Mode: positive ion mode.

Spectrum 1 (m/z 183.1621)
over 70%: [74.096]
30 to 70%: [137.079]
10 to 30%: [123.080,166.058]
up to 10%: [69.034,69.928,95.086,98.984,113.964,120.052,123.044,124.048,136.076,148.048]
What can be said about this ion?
By mass alone: 74.096 C4H12N+.

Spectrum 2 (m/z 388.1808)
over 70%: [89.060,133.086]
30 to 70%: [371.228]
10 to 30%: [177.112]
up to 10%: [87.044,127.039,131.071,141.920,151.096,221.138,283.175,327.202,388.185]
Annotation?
Tentative composition C14H30NO11+. This spectrum alone may not be enough to confirm it.
Peak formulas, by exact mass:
87.044: C4H7O2+
89.060: C4H9O2+
133.086: C6H13O3+
177.112: C8H17O4+
388.185: C14H30NO11+ precursor

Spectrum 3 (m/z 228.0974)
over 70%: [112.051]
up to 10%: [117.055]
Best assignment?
Likely Deoxycytidine, N=c1ccn(C2CC(O)C(CO)O2)c(O)n1 (C9H13N3O4, [M+H]+).
Peak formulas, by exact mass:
112.051: C4H6N3O+
Ranked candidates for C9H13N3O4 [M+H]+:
Deoxycytidine, N=c1ccn(C2CC(O)C(CO)O2)c(O)n1 (78%)
other (22%)

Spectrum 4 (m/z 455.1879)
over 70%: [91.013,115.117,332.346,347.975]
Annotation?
Composition C18H27N6O8+; not identified further. This ion alone may not settle the call. Much of the strong signal is not assigned to this ion.

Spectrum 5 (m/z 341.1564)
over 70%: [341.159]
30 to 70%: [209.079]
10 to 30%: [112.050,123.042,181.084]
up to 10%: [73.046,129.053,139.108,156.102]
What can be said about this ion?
Candidate ion formulas, none certain: C13H21N6O5+ (72% of fragment height). By mass alone: 156.102 C8H14NO2+, 112.050 C4H6N3O+.

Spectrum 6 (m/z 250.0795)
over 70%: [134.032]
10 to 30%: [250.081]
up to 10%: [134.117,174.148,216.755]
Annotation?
Ion C9H13N3NaO4+, likely [M+Na]+ of C9H13N3O4; structure open.
Peak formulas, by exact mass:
134.032: C4H5N3NaO+
250.081: C9H13N3NaO4+ precursor
Ranked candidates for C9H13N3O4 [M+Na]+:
Deoxycytidine, N=c1ccn(C2CC(O)C(CO)O2)c(O)n1 (27%)
other (73%)

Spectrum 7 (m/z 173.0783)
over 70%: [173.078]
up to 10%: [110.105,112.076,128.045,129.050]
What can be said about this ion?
Composition C6H14NaO4+; not identified further. This ion alone may not settle the call.

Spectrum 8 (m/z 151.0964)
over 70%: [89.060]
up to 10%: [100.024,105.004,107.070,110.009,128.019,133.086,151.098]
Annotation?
Likely Triethylene glycol, OCCOCCOCCO (C6H14O4, [M+H]+). Likely class: Organooxygen compounds.
Peak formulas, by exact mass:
89.060: C4H9O2+ loss of C2H6O2
151.098: C6H15O4+ precursor
Ranked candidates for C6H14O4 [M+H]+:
Triethylene glycol, OCCOCCOCCO (79%)
other (21%)

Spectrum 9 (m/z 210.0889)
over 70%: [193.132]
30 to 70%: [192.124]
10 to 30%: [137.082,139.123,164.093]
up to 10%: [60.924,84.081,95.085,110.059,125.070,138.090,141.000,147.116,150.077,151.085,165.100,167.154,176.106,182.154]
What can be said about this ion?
Composition C9H17KNO2+; not identified further. This ion alone may not settle the call.

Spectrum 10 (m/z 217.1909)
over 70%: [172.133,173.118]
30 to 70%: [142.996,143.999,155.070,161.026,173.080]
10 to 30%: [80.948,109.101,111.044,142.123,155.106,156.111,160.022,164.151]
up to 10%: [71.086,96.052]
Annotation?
Mass differences fit C2H7N to 172.133. By mass alone: 172.133 C9H18NO2+, 142.123 C8H16NO+, 71.086 C5H11+.

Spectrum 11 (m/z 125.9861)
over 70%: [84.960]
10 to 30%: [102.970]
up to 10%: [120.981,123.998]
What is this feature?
Probably not a sample metabolite as such: calcium adduct ion, CaC3H4NO2+.

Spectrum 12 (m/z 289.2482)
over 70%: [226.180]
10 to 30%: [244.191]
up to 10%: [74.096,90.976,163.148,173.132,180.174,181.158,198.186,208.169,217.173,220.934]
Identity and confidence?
Tentative composition C15H33N2O3+.
Peak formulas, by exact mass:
226.180: C13H24NO2+ loss of C2H9NO
244.191: C13H26NO3+ loss of C2H7N

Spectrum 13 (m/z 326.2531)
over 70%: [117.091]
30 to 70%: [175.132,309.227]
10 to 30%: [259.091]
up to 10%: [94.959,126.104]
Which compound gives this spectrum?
Tentatively PPG (5), CC(O)COC(C)COC(C)COC(C)COC(C)CO or a related isomer (C15H32O6, [M+NH4]+). Likely class: Organooxygen compounds.
Peak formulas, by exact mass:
117.091: C6H13O2+
175.132: C9H19O3+
309.227: C15H33O6+ loss of NH3
Ranked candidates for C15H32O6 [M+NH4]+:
PPG (5), CC(O)COC(C)COC(C)COC(C)COC(C)CO (32%)
OCCCOCCCOCCCOCCCOCCCO (22%)
CC(O)COCC(C)OCC(C)OCC(C)OCC(C)O (in silico) (6%)
CC(O)COC(C)COCC(C)OCC(C)OCC(C)O (4%)
CC(O)COCC(C)OC(C)COCC(C)OC(C)CO (3%)
other (33%)

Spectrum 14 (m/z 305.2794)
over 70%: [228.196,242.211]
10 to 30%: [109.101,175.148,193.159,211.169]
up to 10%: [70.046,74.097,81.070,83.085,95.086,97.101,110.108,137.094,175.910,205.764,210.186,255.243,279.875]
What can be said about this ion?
Candidate ion formulas, none certain: C16H37N2O3+ (59% of fragment height). The first would be C16H36N2O3 as [M+H]+. Under C16H37N2O3+: peaks explained: 255.243 C15H31N2O+, 242.211 C14H28NO2+, 228.196 C13H26NO2+, 109.101 C8H13+, 95.086 C7H11+, 81.070 C6H9+, 74.097 C4H12N+.

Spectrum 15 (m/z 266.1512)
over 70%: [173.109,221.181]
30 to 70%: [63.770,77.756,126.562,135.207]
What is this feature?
Composition C13H25KNO2+; not identified further. This ion alone may not settle the call. Much of the strong signal is not assigned to this ion.

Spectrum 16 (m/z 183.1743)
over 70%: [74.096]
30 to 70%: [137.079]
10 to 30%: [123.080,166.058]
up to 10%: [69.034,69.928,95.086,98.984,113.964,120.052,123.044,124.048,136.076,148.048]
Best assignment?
No annotation.
